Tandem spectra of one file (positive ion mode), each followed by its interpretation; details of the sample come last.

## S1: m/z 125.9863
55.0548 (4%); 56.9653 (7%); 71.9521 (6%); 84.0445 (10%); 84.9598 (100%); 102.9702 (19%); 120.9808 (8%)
Reads as calcium adduct ion (CaC3H4NO2+). Confidence 0.65. tR 3.1 min.

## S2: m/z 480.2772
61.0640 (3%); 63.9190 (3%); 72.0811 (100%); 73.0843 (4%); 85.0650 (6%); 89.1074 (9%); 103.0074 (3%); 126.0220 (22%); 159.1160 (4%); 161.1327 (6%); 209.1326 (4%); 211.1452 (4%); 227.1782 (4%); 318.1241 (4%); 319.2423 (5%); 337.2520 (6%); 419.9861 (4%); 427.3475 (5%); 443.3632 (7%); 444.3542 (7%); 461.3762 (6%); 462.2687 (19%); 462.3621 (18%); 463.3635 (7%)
Best ion formula, uncertain: C26H42NO5S+. Confidence 0.56. tR 3.6 min.
Assigned peaks: m/z 462.2687 C26H40NO4S+ (loss of H2O); m/z 337.2520 C24H33O+ (loss of C2H9NO4S); m/z 319.2423 C24H31+ (loss of C2H11NO5S); m/z 209.1326 C16H17+; m/z 161.1327 C12H17+; m/z 159.1160 C12H15+; m/z 126.0220 C2H8NO3S+; m/z 85.0650 C5H9O+; m/z 72.0811 C4H10N+

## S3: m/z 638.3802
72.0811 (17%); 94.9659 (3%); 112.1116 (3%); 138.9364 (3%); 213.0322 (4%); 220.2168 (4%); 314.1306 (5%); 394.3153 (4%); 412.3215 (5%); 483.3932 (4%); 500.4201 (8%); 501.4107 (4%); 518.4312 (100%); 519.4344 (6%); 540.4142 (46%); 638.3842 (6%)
C31H57N3NaO7S+; most likely C31H57N3O7S as [M+Na]+. No structure assigned. Another ion of the same compound would help confirm this. Confidence 0.81. tR 3.8 min.
Assigned peaks: m/z 638.3842 C31H57N3NaO7S+ (precursor); m/z 540.4142 C31H55N3NaO3+ (loss of H2O4S); m/z 518.4312 C29H57N3NaO3+ (loss of C2O4S); m/z 500.4201 C29H55N3NaO2+ (loss of C2H2O5S); m/z 483.3932 C29H52N2NaO2+ (loss of C2H5NO5S); m/z 412.3215 C22H47NNaO2S+; m/z 72.0811 C4H10N+

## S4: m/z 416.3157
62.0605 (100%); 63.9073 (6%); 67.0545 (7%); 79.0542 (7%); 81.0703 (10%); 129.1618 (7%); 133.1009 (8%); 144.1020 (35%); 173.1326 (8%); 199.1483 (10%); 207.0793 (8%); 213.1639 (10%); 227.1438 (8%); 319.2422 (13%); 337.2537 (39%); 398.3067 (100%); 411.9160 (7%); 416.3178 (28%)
Likely CC(CCC(=O)OCCN)C1CCC2C3C(O)CC4CC(O)CCC4(C)C3CC(O)C12C (C26H45NO5, [M+H-2H2O]+). Class: Steroids and steroid derivatives. Confidence 0.82. tR 4.0 min.
Structure candidates for C26H45NO5 [M+H-2H2O]+, most likely first: CC(CCC(=O)OCCN)C1CCC2C3C(O)CC4CC(O)CCC4(C)C3CC(O)C12C, p=0.82; other, p=0.18
Assigned peaks: m/z 416.3178 C26H42NO3+ (precursor); m/z 398.3067 C26H40NO2+ (loss of H2O); m/z 337.2537 C24H33O+ (loss of C2H9NO2); m/z 319.2422 C24H31+ (loss of C2H11NO3); m/z 227.1438 C16H19O+ (loss of C10H23NO2); m/z 213.1639 C16H21+; m/z 199.1483 C15H19+; m/z 173.1326 C13H17+; m/z 144.1020 C7H14NO2+ (piece *C(C)CCC(=O)OCCN); m/z 133.1009 C10H13+; m/z 81.0703 C6H9+; m/z 79.0542 C6H7+; m/z 67.0545 C5H7+; m/z 62.0605 C2H8NO+

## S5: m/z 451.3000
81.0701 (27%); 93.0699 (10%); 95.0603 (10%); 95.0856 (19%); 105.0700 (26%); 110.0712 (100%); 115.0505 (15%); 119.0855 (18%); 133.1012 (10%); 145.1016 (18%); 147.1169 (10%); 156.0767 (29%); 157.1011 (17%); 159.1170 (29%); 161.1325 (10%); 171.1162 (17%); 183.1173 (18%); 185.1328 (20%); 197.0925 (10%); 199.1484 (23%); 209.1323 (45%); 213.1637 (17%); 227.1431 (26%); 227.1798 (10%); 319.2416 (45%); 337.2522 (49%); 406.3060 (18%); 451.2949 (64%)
By mass alone: 171.1162 C13H15+, 161.1325 C12H17+, 159.1170 C12H15+, 157.1011 C12H13+, 156.0767 C6H10N3O2+, 147.1169 C11H15+, 145.1016 C11H13+, 133.1012 C10H13+, 119.0855 C9H11+, 115.0505 C4H7N2O2+, 110.0712 C5H8N3+, 105.0700 C8H9+, 95.0856 C7H11+, 95.0603 C5H7N2+, 93.0699 C7H9+, 81.0701 C6H9+. No confident formula. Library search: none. tR 4.0 min.

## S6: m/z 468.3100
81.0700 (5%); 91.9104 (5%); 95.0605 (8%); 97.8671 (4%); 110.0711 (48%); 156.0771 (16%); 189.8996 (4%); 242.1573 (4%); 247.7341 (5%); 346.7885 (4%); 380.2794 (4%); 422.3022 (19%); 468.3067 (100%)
By mass alone: 156.0771 C6H10N3O2+, 110.0711 C5H8N3+, 95.0605 C5H7N2+, 81.0700 C6H9+. No confident formula. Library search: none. tR 4.1 min.

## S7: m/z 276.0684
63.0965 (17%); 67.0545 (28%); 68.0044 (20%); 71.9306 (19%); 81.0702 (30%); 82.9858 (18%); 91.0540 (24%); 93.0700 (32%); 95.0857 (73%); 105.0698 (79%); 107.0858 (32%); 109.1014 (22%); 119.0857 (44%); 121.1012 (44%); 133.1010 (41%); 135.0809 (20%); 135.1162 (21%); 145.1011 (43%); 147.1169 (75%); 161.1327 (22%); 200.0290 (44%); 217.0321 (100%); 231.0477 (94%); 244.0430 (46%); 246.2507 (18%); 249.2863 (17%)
Best ion formula, uncertain: C14H14NO3S+. This scan alone may not settle the call. Confidence 0.89. tR 4.2 min.
Assigned peaks: m/z 244.0430 C13H10NO2S+ (loss of CH4O); m/z 231.0477 C13H11O2S+ (loss of CH3NO); m/z 217.0321 C12H9O2S+ (loss of C2H5NO); m/z 200.0290 C12H8OS+•; m/z 145.1011 C11H13+ (loss of C3HNO3S); m/z 135.0809 C9H11O+ (loss of C5H3NO2S); m/z 119.0857 C9H11+ (loss of C5H3NO3S); m/z 107.0858 C8H11+ (loss of C6H3NO3S); m/z 105.0698 C8H9+ (loss of C6H5NO3S); m/z 93.0700 C7H9+ (loss of C7H5NO3S); m/z 91.0540 C7H7+ (loss of C7H7NO3S); m/z 81.0702 C6H9+ (loss of C8H5NO3S); m/z 67.0545 C5H7+

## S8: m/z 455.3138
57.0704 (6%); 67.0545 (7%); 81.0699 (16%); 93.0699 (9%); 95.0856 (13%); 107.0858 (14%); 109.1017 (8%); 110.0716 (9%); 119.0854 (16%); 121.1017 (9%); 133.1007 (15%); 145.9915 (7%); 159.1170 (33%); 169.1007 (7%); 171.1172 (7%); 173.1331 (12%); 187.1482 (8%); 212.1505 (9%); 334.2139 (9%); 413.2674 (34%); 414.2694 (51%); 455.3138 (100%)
The ion is C29H43O4+. This scan alone may not settle the call. Confidence 0.92. tR 4.3 min.
Assigned peaks: m/z 455.3138 C29H43O4+ (precursor); m/z 413.2674 C26H37O4+ (loss of C3H6); m/z 334.2139 C20H30O4+•; m/z 187.1482 C14H19+; m/z 173.1331 C13H17+; m/z 171.1172 C13H15+; m/z 169.1007 C13H13+; m/z 159.1170 C12H15+; m/z 133.1007 C10H13+; m/z 121.1017 C9H13+; m/z 119.0854 C9H11+; m/z 109.1017 C8H13+; m/z 107.0858 C8H11+; m/z 95.0856 C7H11+; m/z 93.0699 C7H9+; m/z 81.0699 C6H9+; m/z 67.0545 C5H7+; m/z 57.0704 C4H9+

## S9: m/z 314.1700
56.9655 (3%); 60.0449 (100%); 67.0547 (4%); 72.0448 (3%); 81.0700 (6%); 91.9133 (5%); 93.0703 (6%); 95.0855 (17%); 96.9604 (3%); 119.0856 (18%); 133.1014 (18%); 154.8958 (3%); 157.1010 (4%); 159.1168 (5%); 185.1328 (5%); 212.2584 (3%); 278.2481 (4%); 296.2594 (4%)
By mass alone: 159.1168 C12H15+, 133.1014 C10H13+, 119.0856 C9H11+, 95.0855 C7H11+, 93.0703 C7H9+, 81.0700 C6H9+, 60.0449 C2H6NO+. Ranked ion formulas (unconfirmed): C14H24N3O5+ (score 0.21, explains 69%). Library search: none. tR 4.6 min.

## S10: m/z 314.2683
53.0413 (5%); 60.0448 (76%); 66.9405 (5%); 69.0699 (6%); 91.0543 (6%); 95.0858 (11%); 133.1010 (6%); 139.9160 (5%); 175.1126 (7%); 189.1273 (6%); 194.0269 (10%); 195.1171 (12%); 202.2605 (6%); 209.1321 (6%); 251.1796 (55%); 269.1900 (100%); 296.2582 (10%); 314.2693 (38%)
The ion is C18H36NO3+. This scan alone may not settle the call. Some main peaks are unassigned, so the spectrum may be mixed. tR 4.6 min.

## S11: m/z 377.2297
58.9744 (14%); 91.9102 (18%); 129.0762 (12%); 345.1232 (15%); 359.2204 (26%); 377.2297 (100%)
C20H34NaO5+; most likely C20H34O5 as [M+Na]+. No structure assigned. tR 4.7 min.

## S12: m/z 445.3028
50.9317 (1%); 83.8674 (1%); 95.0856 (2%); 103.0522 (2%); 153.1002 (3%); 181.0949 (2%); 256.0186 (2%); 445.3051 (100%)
Best ion formula, uncertain: C24H42N2NaO4+. Confidence 0.72. tR 4.9 min.
Assigned peaks: m/z 445.3051 C24H42N2NaO4+ (precursor); m/z 181.0949 C7H14N2NaO2+; m/z 153.1002 C6H14N2NaO+; m/z 95.0856 C7H11+

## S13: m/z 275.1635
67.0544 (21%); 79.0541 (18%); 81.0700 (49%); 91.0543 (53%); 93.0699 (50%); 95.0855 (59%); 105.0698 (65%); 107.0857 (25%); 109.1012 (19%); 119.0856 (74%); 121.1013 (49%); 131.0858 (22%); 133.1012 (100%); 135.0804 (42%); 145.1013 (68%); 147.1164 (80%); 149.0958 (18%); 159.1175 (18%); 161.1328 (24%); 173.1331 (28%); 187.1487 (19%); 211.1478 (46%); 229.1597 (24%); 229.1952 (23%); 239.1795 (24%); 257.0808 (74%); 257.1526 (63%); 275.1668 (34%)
The ion is C17H23O3+. This scan alone may not settle the call. Confidence 0.96. tR 4.9 min.
Assigned peaks: m/z 275.1668 C17H23O3+ (precursor); m/z 257.1526 C17H21O2+ (loss of H2O); m/z 229.1597 C16H21O+ (loss of CH2O2); m/z 211.1478 C16H19+ (loss of CH2O2 + H2O); m/z 187.1487 C14H19+ (loss of C3H4O3); m/z 173.1331 C13H17+ (loss of C4H6O3); m/z 161.1328 C12H17+ (loss of C5H6O3); m/z 159.1175 C12H15+ (loss of C5H8O3); m/z 149.0958 C10H13O+ (loss of C7H10O2); m/z 147.1164 C11H15+ (loss of C6H8O3); m/z 145.1013 C11H13+ (loss of C6H10O3); m/z 135.0804 C9H11O+ (loss of C8H12O2); m/z 133.1012 C10H13+ (loss of C7H10O3); m/z 131.0858 C10H11+ (loss of C7H12O3); m/z 121.1013 C9H13+ (loss of C8H10O3); m/z 119.0856 C9H11+ (loss of C8H12O3); m/z 109.1012 C8H13+ (loss of C9H10O3); m/z 107.0857 C8H11+ (loss of C9H12O3); m/z 105.0698 C8H9+ (loss of C9H14O3); m/z 95.0855 C7H11+ (loss of C10H12O3); m/z 93.0699 C7H9+ (loss of C10H14O3); m/z 91.0543 C7H7+ (loss of C10H16O3); m/z 81.0700 C6H9+ (loss of C11H14O3); m/z 79.0541 C6H7+ (loss of C11H16O3); m/z 67.0544 C5H7+

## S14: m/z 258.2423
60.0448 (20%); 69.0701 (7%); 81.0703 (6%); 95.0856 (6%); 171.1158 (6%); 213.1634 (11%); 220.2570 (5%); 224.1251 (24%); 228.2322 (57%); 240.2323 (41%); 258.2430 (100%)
C15H32NO2+; most likely C15H31NO2 as [M+H]+. No structure assigned. Confidence 0.75. tR 5.2 min.
Assigned peaks: m/z 258.2430 C15H32NO2+ (precursor); m/z 240.2323 C15H30NO+ (loss of H2O); m/z 228.2322 C14H30NO+ (loss of CH2O); m/z 95.0856 C7H11+ (loss of C8H21NO2); m/z 81.0703 C6H9+ (loss of C9H23NO2); m/z 69.0701 C5H9+ (loss of C10H23NO2); m/z 60.0448 C2H6NO+ (loss of C13H26O)

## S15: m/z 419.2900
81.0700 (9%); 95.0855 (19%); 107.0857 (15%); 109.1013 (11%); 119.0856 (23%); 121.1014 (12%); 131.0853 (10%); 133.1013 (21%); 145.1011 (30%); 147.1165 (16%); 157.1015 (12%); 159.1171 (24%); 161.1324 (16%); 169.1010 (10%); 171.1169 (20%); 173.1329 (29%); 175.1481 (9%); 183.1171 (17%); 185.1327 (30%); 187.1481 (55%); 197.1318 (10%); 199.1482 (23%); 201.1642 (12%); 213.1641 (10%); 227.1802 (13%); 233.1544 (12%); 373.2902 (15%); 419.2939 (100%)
Best ion formula, uncertain: C27H40NaO2+. Another ion of the same compound would help confirm this. Confidence 0.63. tR 5.4 min.
Assigned peaks: m/z 419.2939 C27H40NaO2+ (precursor); m/z 233.1544 C15H21O2+ (loss of C12H19Na); m/z 227.1802 C17H23+ (loss of C10H17NaO2); m/z 213.1641 C16H21+; m/z 201.1642 C15H21+; m/z 199.1482 C15H19+; m/z 197.1318 C15H17+; m/z 187.1481 C14H19+; m/z 185.1327 C14H17+; m/z 183.1171 C14H15+; m/z 175.1481 C13H19+; m/z 173.1329 C13H17+; m/z 171.1169 C13H15+; m/z 169.1010 C13H13+; m/z 161.1324 C12H17+; m/z 159.1171 C12H15+; m/z 157.1015 C12H13+; m/z 147.1165 C11H15+; m/z 145.1011 C11H13+; m/z 133.1013 C10H13+; m/z 131.0853 C10H11+; m/z 121.1014 C9H13+; m/z 119.0856 C9H11+; m/z 109.1013 C8H13+; m/z 107.0857 C8H11+; m/z 95.0855 C7H11+; m/z 81.0700 C6H9+

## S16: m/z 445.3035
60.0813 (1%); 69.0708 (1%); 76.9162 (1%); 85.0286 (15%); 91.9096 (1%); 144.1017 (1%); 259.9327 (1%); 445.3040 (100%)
By mass alone: 144.1017 C7H14NO2+, 85.0286 C4H5O2+, 60.0813 C3H10N+. No confident formula. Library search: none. tR 5.6 min.

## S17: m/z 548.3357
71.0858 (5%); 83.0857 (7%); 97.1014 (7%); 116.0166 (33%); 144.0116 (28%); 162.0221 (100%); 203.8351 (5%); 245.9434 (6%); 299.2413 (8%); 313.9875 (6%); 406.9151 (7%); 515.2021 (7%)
By mass alone: 97.1014 C7H13+, 83.0857 C6H11+. No confident formula. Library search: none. tR 5.6 min.

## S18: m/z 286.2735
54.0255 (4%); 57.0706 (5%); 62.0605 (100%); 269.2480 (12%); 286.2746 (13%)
Tentatively Pentadecanoyl Ethanolamide, CCCCCCCCCCCCCCC(=O)NCCO or a related isomer (C17H35NO2, [M+H]+). Class: Organonitrogen compounds. Confidence 0.52. tR 6.8 min.
Structure candidates for C17H35NO2 [M+H]+, most likely first: Pentadecanoyl Ethanolamide, CCCCCCCCCCCCCCC(=O)NCCO, p=0.52; other, p=0.48
Assigned peaks: m/z 286.2746 C17H36NO2+ (precursor); m/z 269.2480 C17H33O2+ (loss of NH3); m/z 62.0605 C2H8NO+; m/z 57.0706 C4H9+

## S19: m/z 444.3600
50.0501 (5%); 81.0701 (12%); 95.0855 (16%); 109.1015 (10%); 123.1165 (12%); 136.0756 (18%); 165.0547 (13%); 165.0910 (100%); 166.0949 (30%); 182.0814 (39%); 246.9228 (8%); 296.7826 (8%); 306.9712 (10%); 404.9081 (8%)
By mass alone: 136.0756 C8H10NO+, 123.1165 C9H15+, 109.1015 C8H13+, 95.0855 C7H11+, 81.0701 C6H9+. No confident formula. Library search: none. tR 7.1 min.

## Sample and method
Source: Mus musculus
Mass spectrometer: Q Exactive
Strain: C57BL/6N
Setting: chronic disruption of rhythms
Latitude and longitude as deposited: 40.10 N, 107.25 W
Time: day -1
Social defeat: SHC
Treatment: vehicle (borate-buffered saline)
Material: feces
Method: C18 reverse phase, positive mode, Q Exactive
Data set: ONR Primary - Stool
Accession: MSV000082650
